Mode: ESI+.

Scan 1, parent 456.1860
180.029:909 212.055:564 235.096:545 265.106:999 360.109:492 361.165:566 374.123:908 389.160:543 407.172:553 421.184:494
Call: Tentative composition C21H30NO10+. Estimated probability 0.52. It comes off at 7.6 min.
Peak assignments: 180.029 C8H6NO4+ | 212.055 C9H10NO5+ | 235.096 C13H15O4+ | 360.109 C18H18NO7+ (loss of C3H12O3) | 361.165 C20H25O6+ (loss of CH5NO4) | 374.123 C19H20NO7+ (loss of C2H10O3)

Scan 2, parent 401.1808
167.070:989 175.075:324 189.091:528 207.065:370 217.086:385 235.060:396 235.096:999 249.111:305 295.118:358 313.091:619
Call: C19H29O9+; most likely C19H28O9 as [M+H]+. No structure assigned. Estimated probability 0.90. It comes off at 7.7 min.
Peak assignments: 167.070 C9H11O3+ | 175.075 C11H11O2+ | 189.091 C12H13O2+ | 207.065 C11H11O4+ | 217.086 C13H13O3+ | 235.096 C13H15O4+ | 249.111 C14H17O4+ | 295.118 C15H19O6+ | 313.091 C14H17O8+ (loss of C5H12O)

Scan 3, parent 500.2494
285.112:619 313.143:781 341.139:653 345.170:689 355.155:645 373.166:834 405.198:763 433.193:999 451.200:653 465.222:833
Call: Tentative composition C24H38NO10+. It comes off at 7.9 min.

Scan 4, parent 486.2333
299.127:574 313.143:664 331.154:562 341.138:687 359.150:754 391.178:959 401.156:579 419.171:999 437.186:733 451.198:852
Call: C23H36NO10+; most likely C23H32O10 as [M+NH4]+. No structure assigned. It comes off at 7.6 min.

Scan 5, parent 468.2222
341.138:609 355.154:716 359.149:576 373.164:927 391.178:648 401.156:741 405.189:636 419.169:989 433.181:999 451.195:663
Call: The ion is C23H34NO9+. Estimated probability 1.00. It comes off at 7.8 min.
Peak assignments: 341.138 C20H21O5+ | 355.154 C21H23O5+ | 359.149 C20H23O6+ | 373.164 C21H25O6+ (loss of C2H9NO3) | 405.189 C22H29O7+ (loss of CH5NO2) | 419.169 C22H27O8+ (loss of CH7NO) | 451.195 C23H31O9+ (loss of NH3)

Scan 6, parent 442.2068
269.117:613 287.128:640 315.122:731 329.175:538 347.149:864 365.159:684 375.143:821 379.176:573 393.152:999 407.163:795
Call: C21H32NO9+; most likely C21H28O9 as [M+NH4]+. No structure assigned. Estimated probability 0.95. It comes off at 7.6 min.
Peak assignments: 315.122 C18H19O5+ | 329.175 C20H25O4+ | 347.149 C19H23O6+ (loss of C2H9NO3) | 365.159 C19H25O7+ (loss of C2H7NO2) | 375.143 C20H23O7+ (loss of CH9NO2) | 379.176 C20H27O7+ (loss of CH5NO2)

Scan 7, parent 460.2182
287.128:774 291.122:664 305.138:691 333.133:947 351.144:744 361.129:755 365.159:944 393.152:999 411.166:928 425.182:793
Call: C21H34NO10+; most likely C21H30O10 as [M+NH4]+. No structure assigned. Estimated probability 0.87. It comes off at 7.4 min.
Peak assignments: 333.133 C18H21O6+ | 351.144 C18H23O7+ | 361.129 C19H21O7+ (loss of C2H13NO3) | 365.159 C19H25O7+ (loss of C2H9NO3) | 411.166 C20H27O9+ (loss of CH7NO) | 425.182 C21H29O9+ (loss of H2O + NH3)

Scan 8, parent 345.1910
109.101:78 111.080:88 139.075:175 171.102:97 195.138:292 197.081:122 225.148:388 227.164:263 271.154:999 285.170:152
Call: C17H29O7+; most likely C17H28O7 as [M+H]+. No structure assigned. Estimated probability 0.85. It comes off at 7.9 min.
Peak assignments: 109.101 C8H13+ | 111.080 C7H11O+ | 139.075 C8H11O2+ | 171.102 C9H15O3+ | 195.138 C12H19O2+ | 197.081 C10H13O4+ | 225.148 C13H21O3+ | 227.164 C13H23O3+ | 271.154 C14H23O5+ (loss of C3H6O2) | 285.170 C15H25O5+ (loss of C2H4O2)

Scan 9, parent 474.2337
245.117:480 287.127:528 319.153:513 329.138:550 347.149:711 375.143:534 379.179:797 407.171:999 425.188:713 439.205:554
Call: Tentative composition C22H36NO10+. Estimated probability 0.69. It comes off at 7.8 min.
Peak assignments: 245.117 C15H17O3+ | 329.138 C19H21O5+ | 347.149 C19H23O6+ | 375.143 C20H23O7+ (loss of C2H13NO3) | 407.171 C21H27O8+ (loss of CH9NO2)

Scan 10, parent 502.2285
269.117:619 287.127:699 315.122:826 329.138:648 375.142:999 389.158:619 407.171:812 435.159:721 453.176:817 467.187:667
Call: C23H36NO11+; most likely C23H32O11 as [M+NH4]+. No structure assigned. It comes off at 7.6 min.

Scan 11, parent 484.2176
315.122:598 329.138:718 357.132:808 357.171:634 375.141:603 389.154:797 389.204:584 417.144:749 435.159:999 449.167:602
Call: The ion is C23H34NO10+. A better scan would help confirm this. Estimated probability 0.97. It comes off at 7.8 min.
Peak assignments: 357.132 C20H21O6+ | 357.171 C21H25O5+ | 389.204 C18H31NO8+•

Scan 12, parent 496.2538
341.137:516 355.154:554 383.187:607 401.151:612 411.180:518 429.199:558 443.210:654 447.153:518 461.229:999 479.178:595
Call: Tentative composition C25H38NO9+. Some main peaks are unassigned, so the spectrum may be mixed. It comes off at 7.8 min.

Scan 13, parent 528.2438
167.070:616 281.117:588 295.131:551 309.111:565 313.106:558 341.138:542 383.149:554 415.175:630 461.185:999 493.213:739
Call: Tentative composition C25H38NO11+. A better scan would help confirm this. It comes off at 7.2 min.

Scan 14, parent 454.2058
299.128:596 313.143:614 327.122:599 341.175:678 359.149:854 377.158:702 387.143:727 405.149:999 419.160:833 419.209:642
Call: C22H32NO9+; most likely C22H28O9 as [M+NH4]+. No structure assigned. Estimated probability 0.95. It comes off at 7.6 min.
Peak assignments: 313.143 C19H21O4+ | 327.122 C19H19O5+ | 341.175 C21H25O4+ | 359.149 C20H23O6+ (loss of C2H9NO3) | 377.158 C20H25O7+ (loss of C2H7NO2) | 387.143 C21H23O7+ (loss of CH9NO2)

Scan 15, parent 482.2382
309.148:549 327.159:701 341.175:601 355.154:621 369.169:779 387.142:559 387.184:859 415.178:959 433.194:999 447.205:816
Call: The ion is C24H36NO9+. A better scan would help confirm this. It comes off at 7.7 min.

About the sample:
Source given for the study: environmental samples
Instrument: Q Exactive
Study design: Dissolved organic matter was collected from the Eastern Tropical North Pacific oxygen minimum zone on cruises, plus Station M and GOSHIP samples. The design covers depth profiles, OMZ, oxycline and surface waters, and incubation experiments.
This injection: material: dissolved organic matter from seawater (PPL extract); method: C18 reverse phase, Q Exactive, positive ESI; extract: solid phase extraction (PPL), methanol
Project: Lab ETNP 2017 and 2018
